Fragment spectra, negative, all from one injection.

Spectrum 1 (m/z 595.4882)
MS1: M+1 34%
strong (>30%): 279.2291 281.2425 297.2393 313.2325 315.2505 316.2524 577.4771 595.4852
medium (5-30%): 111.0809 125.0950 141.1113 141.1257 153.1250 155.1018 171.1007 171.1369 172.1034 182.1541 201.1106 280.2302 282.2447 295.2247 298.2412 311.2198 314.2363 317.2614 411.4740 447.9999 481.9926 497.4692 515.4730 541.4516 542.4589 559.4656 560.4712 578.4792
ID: Possibly a dimer of the ion at 297.2393. Mass differences fit H2O to 577.4771, 2 H2O to 559.4656. By mass alone: 111.0809 C7H11O-. Retention 1.7 min. Collision energy 45.

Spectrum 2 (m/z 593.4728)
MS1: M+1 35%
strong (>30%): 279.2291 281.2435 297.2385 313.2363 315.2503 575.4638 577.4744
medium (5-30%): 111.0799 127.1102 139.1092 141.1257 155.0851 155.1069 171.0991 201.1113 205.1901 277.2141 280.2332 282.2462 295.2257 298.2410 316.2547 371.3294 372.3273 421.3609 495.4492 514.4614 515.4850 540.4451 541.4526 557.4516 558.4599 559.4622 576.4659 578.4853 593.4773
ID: Mass differences fit H2O to 575.4638, 2 H2O to 557.4516. By mass alone: 155.1069 C9H15O2-, 155.0851 C12H11-. Retention 1.7 min. Collision energy 45.

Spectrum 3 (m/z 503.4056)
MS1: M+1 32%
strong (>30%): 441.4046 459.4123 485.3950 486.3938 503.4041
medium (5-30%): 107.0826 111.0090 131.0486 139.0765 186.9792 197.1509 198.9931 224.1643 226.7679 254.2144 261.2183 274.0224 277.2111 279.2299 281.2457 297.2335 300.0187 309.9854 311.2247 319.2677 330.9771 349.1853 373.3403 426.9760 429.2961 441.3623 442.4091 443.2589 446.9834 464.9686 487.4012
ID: Ion formula probably C32H55O4-. Much of the strong signal is not assigned to this ion. Retention 1.8 min. Collision energy 38.

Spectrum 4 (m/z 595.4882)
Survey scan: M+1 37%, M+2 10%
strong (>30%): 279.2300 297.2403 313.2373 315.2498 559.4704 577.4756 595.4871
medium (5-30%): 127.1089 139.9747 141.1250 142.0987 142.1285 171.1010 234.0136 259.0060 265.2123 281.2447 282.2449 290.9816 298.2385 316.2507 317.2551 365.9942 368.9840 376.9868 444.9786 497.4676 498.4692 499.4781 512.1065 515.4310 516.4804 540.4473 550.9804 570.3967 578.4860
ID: Ion formula probably C36H67O6-. (p = 0.60). Retention 2.2 min. Collision energy 45.
Annotated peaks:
  m/z 171.1010 C9H15O3-
  m/z 279.2300 C18H31O2-
  m/z 281.2447 C18H33O2-
  m/z 297.2403 C18H33O3-
  m/z 313.2373 C18H33O4-
  m/z 315.2498 C18H35O4-
  m/z 497.4676 C35H61O- (loss of CH6O5)
  m/z 559.4704 C36H63O4- (loss of 2 H2O)
  m/z 577.4756 C36H65O5- (loss of H2O)
  m/z 578.4860 C36H66O5-•
  m/z 595.4871 C36H67O6- (precursor)

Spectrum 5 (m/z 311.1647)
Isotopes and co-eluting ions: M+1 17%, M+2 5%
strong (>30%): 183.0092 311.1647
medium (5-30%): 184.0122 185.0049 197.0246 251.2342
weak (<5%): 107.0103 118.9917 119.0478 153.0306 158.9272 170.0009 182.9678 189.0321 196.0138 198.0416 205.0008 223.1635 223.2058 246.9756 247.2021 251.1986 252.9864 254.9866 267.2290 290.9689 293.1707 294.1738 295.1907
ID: The ion is C17H27O3S-. This scan alone may not settle the call. Retention 1.7 min. Collision energy 22.

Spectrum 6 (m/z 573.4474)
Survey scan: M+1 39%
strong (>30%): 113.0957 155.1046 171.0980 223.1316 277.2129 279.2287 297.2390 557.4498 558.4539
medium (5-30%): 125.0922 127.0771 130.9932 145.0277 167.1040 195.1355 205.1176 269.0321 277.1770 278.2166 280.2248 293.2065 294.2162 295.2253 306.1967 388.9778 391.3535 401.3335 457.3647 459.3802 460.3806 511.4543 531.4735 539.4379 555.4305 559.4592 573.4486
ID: Ion formula probably C36H61O5-. Much of the strong signal is not assigned to this ion. Retention 1.6 min. Collision energy 43.

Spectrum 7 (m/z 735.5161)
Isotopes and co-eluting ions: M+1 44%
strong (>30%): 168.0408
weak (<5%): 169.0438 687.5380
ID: Ion C39H77ClN2O6P-, likely [M+Cl]- of C39H77N2O6P; structure open. (p = 0.72). Retention 1.8 min. Collision energy 56.
Annotated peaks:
  m/z 168.0408 C4H11NO4P-

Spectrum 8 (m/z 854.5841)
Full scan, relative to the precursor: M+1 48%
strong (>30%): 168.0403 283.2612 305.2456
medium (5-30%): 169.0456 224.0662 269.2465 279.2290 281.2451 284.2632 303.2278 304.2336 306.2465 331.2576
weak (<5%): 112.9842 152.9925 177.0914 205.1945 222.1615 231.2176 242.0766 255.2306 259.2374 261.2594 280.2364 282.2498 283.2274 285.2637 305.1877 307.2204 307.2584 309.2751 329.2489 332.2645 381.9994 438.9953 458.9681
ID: Ion formula probably C47H85NO10P-. Likely class: Glycerophospholipids. (p = 0.85). Retention 2.2 min. Collision energy 65.9.
Annotated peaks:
  m/z 224.0662 C7H15NO5P-
  m/z 242.0766 C7H17NO6P-
  m/z 269.2465 C17H33O2-
  m/z 279.2290 C18H31O2-
  m/z 281.2451 C18H33O2-
  m/z 283.2612 C18H35O2-
  m/z 305.2456 C20H33O2-

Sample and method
Source: Homo sapiens
Instrument: Agilent 6550 QTOF
Study design: Case-control metabolomics of follicular fluid from women undergoing IVF, comparing women with unexplained infertility to controls whose male partners had abnormal semen parameters. Samples were analysed by HILIC and reversed-phase LC-MS/MS in positive and negative modes.
Material: follicular fluid
Clinical group: unexplained infertility
Method: HILIC negative mode
Run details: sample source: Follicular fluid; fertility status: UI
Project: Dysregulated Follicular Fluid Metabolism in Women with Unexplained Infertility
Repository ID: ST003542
